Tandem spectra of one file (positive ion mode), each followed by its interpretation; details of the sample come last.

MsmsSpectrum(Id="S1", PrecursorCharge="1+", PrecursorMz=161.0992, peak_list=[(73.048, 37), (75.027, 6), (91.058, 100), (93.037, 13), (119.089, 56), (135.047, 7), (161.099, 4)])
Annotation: No annotation. Retention time: 0.0 min.

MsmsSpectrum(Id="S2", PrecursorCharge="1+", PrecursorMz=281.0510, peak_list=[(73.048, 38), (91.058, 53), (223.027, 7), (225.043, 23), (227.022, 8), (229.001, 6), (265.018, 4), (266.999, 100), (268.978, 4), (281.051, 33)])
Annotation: Reads as siloxane background ion. Retention time: 0.0 min.

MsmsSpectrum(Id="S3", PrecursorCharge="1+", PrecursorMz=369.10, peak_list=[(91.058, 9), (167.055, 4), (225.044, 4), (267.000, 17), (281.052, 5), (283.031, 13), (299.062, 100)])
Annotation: Reads as siloxane background ion. Retention time: 0.0 min.

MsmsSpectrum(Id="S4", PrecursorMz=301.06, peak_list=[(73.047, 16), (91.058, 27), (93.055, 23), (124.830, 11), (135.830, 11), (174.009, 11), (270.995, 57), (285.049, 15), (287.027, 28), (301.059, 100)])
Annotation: Reads as inorganic or metal-containing ion. This scan alone may not settle the call. Retention time: 0.0 min.

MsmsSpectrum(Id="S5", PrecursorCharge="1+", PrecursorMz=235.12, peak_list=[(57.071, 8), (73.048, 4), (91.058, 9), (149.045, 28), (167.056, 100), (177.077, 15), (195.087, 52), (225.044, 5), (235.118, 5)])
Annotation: Reads as siloxane background ion. Retention time: 0.0 min.

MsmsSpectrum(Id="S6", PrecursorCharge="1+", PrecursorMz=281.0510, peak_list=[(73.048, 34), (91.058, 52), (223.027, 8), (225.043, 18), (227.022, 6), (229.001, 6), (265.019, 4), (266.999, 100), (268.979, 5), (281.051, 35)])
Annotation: Reads as siloxane background ion. Retention time: 0.0 min.

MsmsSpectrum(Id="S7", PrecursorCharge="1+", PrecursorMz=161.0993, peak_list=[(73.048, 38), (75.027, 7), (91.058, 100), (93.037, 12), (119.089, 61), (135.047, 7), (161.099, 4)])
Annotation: Unassigned. Retention time: 0.1 min.

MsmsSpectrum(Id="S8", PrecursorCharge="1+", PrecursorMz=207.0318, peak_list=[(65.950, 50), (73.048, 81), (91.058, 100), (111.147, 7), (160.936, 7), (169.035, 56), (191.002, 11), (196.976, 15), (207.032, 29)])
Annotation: Reads as metal adduct ion. Retention time: 0.1 min.

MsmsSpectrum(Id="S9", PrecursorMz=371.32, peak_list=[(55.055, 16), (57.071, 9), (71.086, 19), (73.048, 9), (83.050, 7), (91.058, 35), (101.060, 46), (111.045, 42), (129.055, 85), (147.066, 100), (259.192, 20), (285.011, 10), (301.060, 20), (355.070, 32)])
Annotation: No confident match or formula. Retention time: 0.1 min.

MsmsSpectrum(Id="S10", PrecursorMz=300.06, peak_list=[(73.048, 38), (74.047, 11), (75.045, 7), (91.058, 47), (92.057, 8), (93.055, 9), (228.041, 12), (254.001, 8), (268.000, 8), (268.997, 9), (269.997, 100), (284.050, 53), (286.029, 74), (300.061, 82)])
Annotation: Unknown. Retention time: 0.1 min.

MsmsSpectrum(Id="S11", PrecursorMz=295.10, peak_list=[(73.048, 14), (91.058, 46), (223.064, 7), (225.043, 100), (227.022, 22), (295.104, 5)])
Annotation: Reads as siloxane background ion. Retention time: 0.1 min.

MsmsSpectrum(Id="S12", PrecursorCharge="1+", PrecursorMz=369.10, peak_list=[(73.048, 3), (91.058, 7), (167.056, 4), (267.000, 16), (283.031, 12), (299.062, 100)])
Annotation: Reads as siloxane background ion. Retention time: 0.1 min.

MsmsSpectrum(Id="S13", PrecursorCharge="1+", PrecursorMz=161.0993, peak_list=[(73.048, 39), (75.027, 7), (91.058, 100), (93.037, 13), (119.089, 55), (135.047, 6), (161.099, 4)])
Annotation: No annotation. Retention time: 0.1 min.

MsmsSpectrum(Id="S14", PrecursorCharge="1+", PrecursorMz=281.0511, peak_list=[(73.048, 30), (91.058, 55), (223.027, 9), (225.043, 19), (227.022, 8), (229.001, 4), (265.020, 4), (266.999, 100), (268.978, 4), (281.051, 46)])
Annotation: Reads as siloxane background ion. Retention time: 0.1 min.

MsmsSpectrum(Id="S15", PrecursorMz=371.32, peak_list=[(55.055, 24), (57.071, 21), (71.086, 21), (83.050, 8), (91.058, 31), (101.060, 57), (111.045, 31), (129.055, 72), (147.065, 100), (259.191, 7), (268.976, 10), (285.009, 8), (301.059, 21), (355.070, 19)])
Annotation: Unassigned. Retention time: 0.1 min.

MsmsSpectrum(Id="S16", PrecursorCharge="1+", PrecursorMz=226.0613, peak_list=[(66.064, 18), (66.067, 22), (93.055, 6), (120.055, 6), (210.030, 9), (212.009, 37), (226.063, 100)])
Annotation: No annotation. Retention time: 0.1 min.

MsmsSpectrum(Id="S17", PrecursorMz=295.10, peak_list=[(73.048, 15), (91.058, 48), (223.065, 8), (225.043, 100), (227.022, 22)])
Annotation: Reads as siloxane background ion. Retention time: 0.1 min.

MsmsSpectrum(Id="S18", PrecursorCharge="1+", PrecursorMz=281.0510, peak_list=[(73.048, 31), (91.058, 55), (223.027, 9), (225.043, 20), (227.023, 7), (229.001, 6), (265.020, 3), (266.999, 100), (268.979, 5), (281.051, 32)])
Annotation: Reads as siloxane background ion. Retention time: 0.1 min.

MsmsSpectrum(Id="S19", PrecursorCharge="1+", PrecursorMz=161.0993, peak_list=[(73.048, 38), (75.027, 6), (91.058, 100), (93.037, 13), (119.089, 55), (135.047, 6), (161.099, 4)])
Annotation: Not annotated. Retention time: 0.1 min.

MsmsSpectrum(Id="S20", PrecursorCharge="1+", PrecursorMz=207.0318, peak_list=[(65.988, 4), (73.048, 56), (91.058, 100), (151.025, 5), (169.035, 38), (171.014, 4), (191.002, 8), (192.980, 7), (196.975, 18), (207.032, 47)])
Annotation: Reads as metal adduct ion. Retention time: 0.1 min.

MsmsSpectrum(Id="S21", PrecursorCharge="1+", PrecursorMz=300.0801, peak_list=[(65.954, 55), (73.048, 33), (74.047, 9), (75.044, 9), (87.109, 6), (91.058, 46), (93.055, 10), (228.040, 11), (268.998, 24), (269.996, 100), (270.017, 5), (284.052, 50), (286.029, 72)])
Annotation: No annotation. Retention time: 0.1 min.

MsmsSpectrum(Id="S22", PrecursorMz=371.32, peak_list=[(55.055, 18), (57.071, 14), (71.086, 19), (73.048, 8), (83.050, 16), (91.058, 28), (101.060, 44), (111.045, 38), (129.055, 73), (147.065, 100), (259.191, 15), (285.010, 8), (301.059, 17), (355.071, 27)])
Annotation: Not annotated. Retention time: 0.1 min.

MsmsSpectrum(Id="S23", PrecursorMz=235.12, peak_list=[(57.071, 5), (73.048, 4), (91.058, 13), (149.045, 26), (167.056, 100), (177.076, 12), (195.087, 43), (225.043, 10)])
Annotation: Reads as siloxane background ion. Retention time: 0.1 min.

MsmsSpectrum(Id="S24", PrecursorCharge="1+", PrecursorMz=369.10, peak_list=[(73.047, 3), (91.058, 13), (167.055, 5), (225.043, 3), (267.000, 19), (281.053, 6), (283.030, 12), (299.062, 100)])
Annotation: Reads as siloxane background ion. Retention time: 0.1 min.

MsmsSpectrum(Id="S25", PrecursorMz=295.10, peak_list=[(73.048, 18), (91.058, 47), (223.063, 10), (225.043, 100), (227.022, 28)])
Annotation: Reads as siloxane background ion. Retention time: 0.2 min.

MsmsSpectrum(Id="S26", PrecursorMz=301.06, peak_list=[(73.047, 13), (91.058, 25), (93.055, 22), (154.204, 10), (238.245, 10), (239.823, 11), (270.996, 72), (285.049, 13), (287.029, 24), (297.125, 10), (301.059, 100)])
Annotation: Reads as inorganic or metal-containing ion. This scan alone may not settle the call. Retention time: 0.2 min.

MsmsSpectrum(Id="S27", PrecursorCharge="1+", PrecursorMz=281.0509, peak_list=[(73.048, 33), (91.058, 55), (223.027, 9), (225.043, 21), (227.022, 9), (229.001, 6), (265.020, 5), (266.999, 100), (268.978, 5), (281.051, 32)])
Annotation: Reads as siloxane background ion. Retention time: 0.2 min.

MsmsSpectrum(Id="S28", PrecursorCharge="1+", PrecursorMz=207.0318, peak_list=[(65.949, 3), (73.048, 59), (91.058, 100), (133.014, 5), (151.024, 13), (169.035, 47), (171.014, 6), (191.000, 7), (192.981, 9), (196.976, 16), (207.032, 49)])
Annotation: Reads as metal adduct ion. Retention time: 0.2 min.

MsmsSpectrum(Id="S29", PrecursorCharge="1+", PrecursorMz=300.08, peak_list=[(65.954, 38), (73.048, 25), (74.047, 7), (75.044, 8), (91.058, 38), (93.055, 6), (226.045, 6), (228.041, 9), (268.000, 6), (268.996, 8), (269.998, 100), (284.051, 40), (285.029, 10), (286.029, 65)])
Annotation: Unknown. Retention time: 0.2 min.

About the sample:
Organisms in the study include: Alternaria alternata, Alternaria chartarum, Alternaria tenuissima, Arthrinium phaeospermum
Acquired on: Q Exactive Plus
Preparation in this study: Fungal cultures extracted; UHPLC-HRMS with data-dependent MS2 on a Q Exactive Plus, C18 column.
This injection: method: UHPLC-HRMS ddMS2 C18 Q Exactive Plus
Study: environmental fungi dataset 01
